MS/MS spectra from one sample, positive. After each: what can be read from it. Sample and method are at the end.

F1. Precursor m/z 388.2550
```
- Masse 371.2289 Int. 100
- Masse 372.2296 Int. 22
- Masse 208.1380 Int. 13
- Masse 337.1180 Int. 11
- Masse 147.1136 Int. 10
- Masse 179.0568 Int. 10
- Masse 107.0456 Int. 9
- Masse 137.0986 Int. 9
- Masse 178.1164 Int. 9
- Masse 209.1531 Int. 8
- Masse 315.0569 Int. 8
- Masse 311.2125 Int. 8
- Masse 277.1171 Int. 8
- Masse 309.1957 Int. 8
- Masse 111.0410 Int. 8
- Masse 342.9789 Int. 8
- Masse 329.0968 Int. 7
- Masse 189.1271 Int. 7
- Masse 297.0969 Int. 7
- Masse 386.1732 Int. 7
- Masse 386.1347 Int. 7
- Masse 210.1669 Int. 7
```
[M+NH4]+ of C16H34O9, probably Octaethylene glycol, OCCOCCOCCOCCOCCOCCOCCOCCO. A better scan would help confirm this. Retention 2.5 min.
Peak assignments: 371.2289 = C16H35O9+; 209.1531 = C13H21O2+; 189.1271 = C13H17O+
Possible structures for C16H34O9 [M+NH4]+ (probability): Octaethylene glycol, OCCOCCOCCOCCOCCOCCOCCOCCO 0.80; other 0.20

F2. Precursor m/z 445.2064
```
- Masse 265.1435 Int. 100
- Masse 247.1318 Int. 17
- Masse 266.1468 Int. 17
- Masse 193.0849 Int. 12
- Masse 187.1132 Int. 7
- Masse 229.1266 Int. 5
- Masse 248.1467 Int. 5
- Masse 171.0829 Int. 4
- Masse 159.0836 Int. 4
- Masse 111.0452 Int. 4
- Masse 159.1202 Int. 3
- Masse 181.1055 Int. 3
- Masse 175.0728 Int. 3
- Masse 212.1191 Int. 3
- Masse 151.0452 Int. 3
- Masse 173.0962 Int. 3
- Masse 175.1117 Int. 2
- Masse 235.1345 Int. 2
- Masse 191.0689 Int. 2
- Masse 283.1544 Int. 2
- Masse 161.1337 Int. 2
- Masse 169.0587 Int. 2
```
Tentatively dihydrophaseic acid 4-O-glucoside, CC(C=CC1(O)C2(C)COC1(C)CC(OC1OC(CO)C(O)C(O)C1O)C2)=CC(=O)O or a related isomer (C21H32O10, [M+H]+). Class: Prenol lipids. Retention 2.5 min.
Peak assignments: 265.1435 = C15H21O4+; 247.1318 = C15H19O3+; 193.0849 = C11H13O3+
Possible structures for C21H32O10 [M+H]+ (probability): dihydrophaseic acid 4-O-glucoside, CC(C=CC1(O)C2(C)COC1(C)CC(OC1OC(CO)C(O)C(O)C1O)C2)=CC(=O)O 0.68; CC1C2(OC3OC(CO)C(O)C(O)C3O)CC34CC(=O)OC3(CC(O)C4C)C1(C)CO2 0.09; other 0.23

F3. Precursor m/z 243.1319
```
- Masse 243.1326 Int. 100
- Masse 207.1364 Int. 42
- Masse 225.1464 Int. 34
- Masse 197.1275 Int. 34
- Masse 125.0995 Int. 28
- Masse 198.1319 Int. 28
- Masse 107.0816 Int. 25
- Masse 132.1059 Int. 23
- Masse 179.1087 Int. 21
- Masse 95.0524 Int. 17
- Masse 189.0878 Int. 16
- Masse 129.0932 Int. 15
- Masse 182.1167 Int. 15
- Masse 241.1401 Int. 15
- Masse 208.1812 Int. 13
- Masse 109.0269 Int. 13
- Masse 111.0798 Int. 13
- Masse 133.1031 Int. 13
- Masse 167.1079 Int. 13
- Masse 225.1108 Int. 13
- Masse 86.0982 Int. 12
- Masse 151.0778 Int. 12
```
The ion is C11H19N2O4+. A better scan would help confirm this. Much of the strong signal is not assigned to this ion. Retention 2.3 min.

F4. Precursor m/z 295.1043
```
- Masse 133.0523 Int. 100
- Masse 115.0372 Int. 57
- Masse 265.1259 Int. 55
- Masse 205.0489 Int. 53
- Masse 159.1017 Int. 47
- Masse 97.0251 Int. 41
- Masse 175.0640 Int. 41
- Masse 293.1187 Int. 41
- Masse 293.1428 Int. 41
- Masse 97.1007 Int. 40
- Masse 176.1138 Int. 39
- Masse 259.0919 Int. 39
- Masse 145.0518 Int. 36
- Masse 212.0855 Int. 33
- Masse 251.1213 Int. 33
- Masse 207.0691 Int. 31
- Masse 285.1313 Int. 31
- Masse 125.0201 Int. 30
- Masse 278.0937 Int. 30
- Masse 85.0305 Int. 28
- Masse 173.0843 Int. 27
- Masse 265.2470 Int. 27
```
Tentative composition C11H19O9+. A better scan would help confirm this. Much of the strong signal is not assigned to this ion. Retention 2.5 min.

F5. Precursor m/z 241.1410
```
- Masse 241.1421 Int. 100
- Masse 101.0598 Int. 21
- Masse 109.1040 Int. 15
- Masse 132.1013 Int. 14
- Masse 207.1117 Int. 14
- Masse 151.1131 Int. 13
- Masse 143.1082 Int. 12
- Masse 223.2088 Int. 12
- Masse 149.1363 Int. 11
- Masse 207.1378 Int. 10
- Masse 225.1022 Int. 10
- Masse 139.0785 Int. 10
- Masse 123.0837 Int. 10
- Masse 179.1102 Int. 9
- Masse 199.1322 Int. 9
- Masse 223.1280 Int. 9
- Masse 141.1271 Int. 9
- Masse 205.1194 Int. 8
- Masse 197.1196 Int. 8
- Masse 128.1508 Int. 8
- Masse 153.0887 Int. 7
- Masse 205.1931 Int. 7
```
Neutral losses: 2 H2O to 205.1194. Retention 2.3 min.

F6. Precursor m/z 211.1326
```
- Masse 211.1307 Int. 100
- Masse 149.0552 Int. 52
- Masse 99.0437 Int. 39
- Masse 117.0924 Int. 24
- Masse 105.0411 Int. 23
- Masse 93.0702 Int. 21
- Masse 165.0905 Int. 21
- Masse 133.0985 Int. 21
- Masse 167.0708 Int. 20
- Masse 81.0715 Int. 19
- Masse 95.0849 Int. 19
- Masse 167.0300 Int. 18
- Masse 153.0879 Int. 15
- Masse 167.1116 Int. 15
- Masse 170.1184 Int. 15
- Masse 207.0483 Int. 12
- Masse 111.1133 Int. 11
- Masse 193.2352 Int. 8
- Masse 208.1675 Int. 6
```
C12H19O3+; most likely C12H18O3 as [M+H]+. No structure assigned. Retention 2.4 min.

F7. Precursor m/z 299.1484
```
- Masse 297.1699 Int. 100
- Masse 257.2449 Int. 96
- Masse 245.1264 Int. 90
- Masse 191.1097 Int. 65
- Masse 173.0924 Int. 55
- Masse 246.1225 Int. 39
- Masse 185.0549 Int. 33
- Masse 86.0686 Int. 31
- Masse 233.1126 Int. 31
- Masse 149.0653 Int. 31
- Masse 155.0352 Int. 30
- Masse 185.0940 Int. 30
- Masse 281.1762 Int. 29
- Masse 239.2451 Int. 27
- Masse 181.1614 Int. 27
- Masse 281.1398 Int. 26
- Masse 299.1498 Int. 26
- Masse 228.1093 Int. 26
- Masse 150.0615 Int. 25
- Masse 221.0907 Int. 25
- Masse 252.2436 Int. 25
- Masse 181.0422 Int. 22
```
Tentative composition C15H23O6+. A better scan would help confirm this. Much of the strong signal is not assigned to this ion. Retention 2.5 min.

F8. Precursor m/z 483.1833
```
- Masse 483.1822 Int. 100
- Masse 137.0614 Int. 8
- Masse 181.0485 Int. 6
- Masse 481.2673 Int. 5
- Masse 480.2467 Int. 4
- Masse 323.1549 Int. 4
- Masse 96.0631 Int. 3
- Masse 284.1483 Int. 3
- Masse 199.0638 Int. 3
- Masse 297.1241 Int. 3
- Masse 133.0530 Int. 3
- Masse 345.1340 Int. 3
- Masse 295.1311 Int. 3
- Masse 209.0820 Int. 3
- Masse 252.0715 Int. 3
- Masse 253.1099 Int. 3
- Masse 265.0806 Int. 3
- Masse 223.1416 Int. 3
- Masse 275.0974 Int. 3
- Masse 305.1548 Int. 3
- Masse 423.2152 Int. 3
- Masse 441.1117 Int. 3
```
Tentative composition C21H32NaO11+. Another ion of the same compound would help confirm this. Retention 2.4 min.

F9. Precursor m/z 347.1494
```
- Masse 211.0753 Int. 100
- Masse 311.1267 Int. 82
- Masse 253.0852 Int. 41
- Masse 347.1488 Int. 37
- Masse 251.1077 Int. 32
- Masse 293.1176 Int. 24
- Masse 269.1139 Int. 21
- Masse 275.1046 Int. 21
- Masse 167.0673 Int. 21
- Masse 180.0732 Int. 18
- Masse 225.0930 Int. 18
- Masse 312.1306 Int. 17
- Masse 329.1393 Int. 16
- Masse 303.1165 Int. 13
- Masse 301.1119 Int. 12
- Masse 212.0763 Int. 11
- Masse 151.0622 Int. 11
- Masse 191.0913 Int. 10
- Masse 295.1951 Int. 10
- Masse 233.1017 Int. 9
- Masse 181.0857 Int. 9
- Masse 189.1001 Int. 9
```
C19H23O6+; most likely C19H22O6 as [M+H]+. No structure assigned. Retention 2.5 min.
Peak assignments: 347.1488 = C19H23O6+ (precursor); 329.1393 = C19H21O5+; 311.1267 = C19H19O4+; 293.1176 = C19H17O3+; 275.1046 = C19H15O2+; 253.0852 = C16H13O3+; 251.1077 = C17H15O2+; 233.1017 = C10H17O6+; 211.0753 = C14H11O2+; 191.0913 = C8H15O5+; 181.0857 = C10H13O3+
Possible structures for C19H22O6 [M+H]+ (probability): Oc1ccc2cc1-c1cc(ccc1O)CC(O)C(O)CC(O)C(O)C2 0.15; other 0.85

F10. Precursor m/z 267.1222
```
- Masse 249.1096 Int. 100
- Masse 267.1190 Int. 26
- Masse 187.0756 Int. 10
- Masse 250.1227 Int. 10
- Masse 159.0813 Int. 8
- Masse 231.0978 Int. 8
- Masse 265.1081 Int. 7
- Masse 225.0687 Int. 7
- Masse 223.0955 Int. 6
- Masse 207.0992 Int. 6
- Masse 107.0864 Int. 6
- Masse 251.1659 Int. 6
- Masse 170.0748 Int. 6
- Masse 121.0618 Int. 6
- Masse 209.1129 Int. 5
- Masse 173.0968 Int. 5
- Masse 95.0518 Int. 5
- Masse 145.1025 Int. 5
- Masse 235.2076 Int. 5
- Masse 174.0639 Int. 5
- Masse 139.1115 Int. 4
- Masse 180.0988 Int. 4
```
C14H19O5+; most likely C14H18O5 as [M+H]+. No structure assigned. Retention 2.4 min.
Peak assignments: 249.1096 = C14H17O4+; 223.0955 = C12H15O4+; 187.0756 = C12H11O2+; 173.0968 = C12H13O+; 159.0813 = C11H11O+; 139.1115 = C9H15O+; 107.0864 = C8H11+

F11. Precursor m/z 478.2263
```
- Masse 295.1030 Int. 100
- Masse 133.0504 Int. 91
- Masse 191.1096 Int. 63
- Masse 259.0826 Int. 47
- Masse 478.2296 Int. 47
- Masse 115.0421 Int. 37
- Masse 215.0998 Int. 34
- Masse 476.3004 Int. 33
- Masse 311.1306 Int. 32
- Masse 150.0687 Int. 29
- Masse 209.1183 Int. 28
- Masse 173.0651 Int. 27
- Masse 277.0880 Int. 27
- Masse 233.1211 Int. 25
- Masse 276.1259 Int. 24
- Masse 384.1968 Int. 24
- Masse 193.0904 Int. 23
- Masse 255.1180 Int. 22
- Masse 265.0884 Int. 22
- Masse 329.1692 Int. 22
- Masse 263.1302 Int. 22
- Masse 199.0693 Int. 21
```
Tentative composition C21H36NO11+. Retention 2.5 min.
Peak assignments: 478.2296 = C21H36NO11+ (precursor); 311.1306 = C12H23O9+; 295.1030 = C11H19O9+; 259.0826 = C11H15O7+; 255.1180 = C20H15+; 209.1183 = C12H17O3+; 133.0504 = C5H9O4+

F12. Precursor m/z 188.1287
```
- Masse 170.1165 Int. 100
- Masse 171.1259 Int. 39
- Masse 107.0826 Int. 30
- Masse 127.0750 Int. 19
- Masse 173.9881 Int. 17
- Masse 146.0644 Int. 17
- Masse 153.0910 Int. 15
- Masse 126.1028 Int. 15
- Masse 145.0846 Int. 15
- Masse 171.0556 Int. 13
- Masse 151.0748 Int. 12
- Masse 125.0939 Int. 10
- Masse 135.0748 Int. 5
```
C9H18NO3+; most likely C9H17NO3 as [M+H]+. No structure assigned. Retention 2.5 min.
Peak assignments: 170.1165 = C9H16NO2+; 153.0910 = C9H13O2+; 145.0846 = C7H13O3+; 127.0750 = C7H11O2+
Possible structures for C9H17NO3 [M+H]+ (probability): 8-amino-7-oxononanoic acid, CC(N)C(=O)CCCCCC(=O)O 0.17; other 0.83

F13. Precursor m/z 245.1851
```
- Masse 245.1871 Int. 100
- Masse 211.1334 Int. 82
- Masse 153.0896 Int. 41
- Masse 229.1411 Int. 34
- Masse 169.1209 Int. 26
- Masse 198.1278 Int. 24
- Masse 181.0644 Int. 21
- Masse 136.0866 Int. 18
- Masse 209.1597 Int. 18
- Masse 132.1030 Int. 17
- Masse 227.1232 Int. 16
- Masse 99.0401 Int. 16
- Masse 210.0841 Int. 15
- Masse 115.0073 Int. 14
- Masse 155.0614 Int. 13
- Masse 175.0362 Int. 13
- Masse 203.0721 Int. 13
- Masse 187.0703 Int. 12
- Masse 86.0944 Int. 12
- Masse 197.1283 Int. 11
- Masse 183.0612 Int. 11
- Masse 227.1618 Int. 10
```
The ion is C12H25N2O3+. A better scan would help confirm this. Much of the strong signal is not assigned to this ion. Retention 2.4 min.

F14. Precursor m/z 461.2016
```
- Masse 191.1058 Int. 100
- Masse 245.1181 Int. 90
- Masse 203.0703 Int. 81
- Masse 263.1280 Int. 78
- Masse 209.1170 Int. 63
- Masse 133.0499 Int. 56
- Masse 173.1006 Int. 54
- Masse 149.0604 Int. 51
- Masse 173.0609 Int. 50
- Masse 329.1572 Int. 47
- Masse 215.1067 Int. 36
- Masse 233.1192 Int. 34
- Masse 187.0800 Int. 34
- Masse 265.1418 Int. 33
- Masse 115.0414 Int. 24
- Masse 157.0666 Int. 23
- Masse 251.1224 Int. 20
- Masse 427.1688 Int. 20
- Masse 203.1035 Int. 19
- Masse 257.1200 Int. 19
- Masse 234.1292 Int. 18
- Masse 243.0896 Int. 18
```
[M+H]+ of C21H32O11; probably CC(CCc1ccc(O)cc1)OC1OC(COC2OCC(O)(CO)C2O)C(O)C(O)C1O or a near isomer. Retention 2.5 min.
Peak assignments: 329.1572 = C16H25O7+; 265.1418 = C15H21O4+; 263.1280 = C15H19O4+; 245.1181 = C15H17O3+; 215.1067 = C14H15O2+; 209.1170 = C12H17O3+; 203.0703 = C12H11O3+; 191.1058 = C12H15O2+; 173.0609 = C11H9O2+; 149.0604 = C9H9O2+; 133.0499 = C5H9O4+
Possible structures for C21H32O11 [M+H]+ (probability): CC(CCc1ccc(O)cc1)OC1OC(COC2OCC(O)(CO)C2O)C(O)C(O)C1O 0.20; CC(CCc1ccc(O)cc1)OC1OC(COC2OC(CO)C(O)C2O)C(O)C(O)C1O 0.05; other 0.75

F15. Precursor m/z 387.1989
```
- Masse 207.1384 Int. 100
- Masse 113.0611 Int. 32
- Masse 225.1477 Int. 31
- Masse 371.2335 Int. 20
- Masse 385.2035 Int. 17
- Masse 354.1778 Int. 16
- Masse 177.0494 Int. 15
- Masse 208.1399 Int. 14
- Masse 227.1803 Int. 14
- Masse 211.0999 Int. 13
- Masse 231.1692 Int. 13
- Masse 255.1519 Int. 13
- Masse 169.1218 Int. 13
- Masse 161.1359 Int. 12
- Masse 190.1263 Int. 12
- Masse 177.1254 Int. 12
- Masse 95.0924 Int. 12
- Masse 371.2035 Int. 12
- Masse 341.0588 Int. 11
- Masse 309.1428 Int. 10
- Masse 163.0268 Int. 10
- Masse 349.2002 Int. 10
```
The ion is C19H31O8+. A better scan would help confirm this. Retention 2.4 min.

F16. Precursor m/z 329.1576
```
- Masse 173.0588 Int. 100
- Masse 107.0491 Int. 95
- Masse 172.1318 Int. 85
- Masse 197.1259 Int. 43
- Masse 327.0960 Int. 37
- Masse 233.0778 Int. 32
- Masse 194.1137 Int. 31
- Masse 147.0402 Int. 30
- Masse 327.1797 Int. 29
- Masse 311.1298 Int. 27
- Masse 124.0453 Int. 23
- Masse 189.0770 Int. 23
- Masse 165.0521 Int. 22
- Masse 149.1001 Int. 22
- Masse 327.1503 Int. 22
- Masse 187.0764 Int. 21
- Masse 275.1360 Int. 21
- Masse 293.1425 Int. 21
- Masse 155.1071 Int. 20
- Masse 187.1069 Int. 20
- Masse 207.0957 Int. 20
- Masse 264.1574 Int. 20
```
Tentative composition C16H25O7+. A better scan would help confirm this. Much of the strong signal is not assigned to this ion. Retention 2.4 min.

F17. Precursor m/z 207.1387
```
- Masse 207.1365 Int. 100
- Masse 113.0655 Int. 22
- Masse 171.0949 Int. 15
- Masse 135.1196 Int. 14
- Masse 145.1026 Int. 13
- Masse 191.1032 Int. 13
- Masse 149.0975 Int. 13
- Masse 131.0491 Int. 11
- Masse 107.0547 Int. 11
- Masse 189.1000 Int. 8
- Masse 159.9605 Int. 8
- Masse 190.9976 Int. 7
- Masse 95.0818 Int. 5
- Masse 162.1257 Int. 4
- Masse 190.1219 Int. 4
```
Tentative composition C13H19O2+. A better scan would help confirm this. Retention 2.4 min.

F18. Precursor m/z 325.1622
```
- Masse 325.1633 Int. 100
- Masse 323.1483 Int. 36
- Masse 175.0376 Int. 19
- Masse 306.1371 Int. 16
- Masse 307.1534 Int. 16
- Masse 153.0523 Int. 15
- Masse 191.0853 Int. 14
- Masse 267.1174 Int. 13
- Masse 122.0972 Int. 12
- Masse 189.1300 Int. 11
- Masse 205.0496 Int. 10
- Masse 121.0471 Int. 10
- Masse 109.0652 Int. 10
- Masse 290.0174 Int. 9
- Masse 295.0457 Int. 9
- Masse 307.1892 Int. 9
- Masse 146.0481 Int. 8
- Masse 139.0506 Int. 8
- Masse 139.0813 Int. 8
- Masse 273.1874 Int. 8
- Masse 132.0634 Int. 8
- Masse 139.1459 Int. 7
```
Neutral losses: H2O to 307.1534. Fragments with one fitting formula: 122.0972 C8H12N+. Retention 2.4 min.

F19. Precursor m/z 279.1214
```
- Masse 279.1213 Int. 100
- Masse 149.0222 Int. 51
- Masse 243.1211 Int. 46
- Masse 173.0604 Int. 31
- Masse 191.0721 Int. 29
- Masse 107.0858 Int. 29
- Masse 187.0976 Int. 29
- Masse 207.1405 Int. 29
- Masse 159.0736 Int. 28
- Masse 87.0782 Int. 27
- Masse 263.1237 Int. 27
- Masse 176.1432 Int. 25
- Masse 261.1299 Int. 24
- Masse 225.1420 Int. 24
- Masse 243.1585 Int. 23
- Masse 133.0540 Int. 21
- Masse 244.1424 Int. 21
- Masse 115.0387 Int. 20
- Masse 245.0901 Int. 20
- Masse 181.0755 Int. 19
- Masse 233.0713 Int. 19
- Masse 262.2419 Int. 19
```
Tentative composition C15H19O5+. Much of the strong signal is not assigned to this ion. Retention 2.4 min.

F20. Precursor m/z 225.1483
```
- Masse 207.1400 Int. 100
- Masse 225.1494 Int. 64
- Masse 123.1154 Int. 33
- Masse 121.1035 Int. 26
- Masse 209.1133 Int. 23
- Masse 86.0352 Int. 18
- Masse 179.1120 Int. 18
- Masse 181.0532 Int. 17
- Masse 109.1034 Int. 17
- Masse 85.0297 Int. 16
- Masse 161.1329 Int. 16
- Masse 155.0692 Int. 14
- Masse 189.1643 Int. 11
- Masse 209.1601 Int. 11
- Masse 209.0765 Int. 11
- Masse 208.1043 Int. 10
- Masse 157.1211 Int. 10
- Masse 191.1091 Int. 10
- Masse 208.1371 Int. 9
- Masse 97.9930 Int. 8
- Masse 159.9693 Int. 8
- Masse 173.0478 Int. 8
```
C13H21O3+; most likely C13H20O3 as [M+H]+. No structure assigned. Retention 2.4 min.

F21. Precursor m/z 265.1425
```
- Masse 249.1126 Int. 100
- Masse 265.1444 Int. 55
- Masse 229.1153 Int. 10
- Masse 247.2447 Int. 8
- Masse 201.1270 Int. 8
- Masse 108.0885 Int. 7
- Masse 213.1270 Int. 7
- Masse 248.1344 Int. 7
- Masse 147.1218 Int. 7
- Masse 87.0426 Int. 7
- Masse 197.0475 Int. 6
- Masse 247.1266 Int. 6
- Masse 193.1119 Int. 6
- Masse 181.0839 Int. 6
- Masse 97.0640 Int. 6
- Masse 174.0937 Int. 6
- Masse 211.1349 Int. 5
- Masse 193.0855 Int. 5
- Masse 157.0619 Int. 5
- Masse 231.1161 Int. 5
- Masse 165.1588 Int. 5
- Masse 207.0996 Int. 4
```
Tentative composition C15H21O4+. Retention 2.4 min.
Peak assignments: 265.1444 = C15H21O4+ (precursor); 249.1126 = C14H17O4+; 201.1270 = C14H17O+; 193.0855 = C11H13O3+; 97.0640 = C6H9O+; 87.0426 = C4H7O2+

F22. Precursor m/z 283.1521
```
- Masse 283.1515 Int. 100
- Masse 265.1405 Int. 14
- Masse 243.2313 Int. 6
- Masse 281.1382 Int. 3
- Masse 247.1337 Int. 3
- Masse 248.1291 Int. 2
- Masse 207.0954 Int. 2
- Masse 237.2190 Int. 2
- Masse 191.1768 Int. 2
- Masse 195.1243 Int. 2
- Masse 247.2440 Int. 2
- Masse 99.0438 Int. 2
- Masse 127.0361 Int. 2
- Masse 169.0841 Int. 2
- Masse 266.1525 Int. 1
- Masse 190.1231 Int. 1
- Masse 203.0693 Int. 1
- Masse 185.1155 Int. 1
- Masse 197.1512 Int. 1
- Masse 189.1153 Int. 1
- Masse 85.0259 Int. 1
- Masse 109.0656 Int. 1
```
Tentative composition C15H23O5+. A better scan would help confirm this. Retention 2.5 min.

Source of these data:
Organism or sample type: Homo sapiens
Acquired on: maXis
Preparation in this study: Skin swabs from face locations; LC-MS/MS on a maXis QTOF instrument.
Treatment: Colgate facial cleanser
Time: day 1, 4 hours after first use
Material: facial skin swab
Project: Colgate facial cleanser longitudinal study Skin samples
Tags: Facial cleanser, skin, temporal
